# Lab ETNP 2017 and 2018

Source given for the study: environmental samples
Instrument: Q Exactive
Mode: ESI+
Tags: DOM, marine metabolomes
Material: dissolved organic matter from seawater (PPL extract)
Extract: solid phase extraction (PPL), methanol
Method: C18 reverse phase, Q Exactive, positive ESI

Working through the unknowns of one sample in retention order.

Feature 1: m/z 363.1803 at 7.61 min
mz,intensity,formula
363.1794,999,precursor
345.1698,590,C20H25O5+
327.1593,287,C20H23O4+
317.1750,349,C19H25O4+
299.1645,385,C19H23O3+
285.1492,229,C18H21O3+
281.1541,177,C19H21O2+
271.1692,291,C18H23O2+
257.1535,227,C17H21O2+
243.1382,181,C16H19O2+
239.1437,204,C17H19O+
159.1169,180,C12H15+
156.1022,912,
128.1070,312,
Interpretation: C20H27O6+; most likely C20H26O6 as [M+H]+. No structure assigned. Confidence 0.77.

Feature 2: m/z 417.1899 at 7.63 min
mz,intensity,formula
417.1891,999,precursor
399.2188,59,
399.1761,137,
371.1866,56,C22H27O5+
353.2128,77,
353.1751,97,C22H25O4+
339.1598,65,C21H23O4+
325.1819,54,
311.1647,63,C20H23O3+
237.1283,55,C17H17O+
171.1167,70,C13H15+
159.1169,59,C12H15+
157.1015,65,C12H13+
119.0857,81,C9H11+
Interpretation: Tentative composition C23H29O7+. A better scan would help confirm this. Confidence 0.90.

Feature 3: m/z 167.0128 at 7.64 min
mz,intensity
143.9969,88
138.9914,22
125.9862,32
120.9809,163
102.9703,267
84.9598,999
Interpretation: Likely inorganic or metal-containing ion. Confidence 0.80.
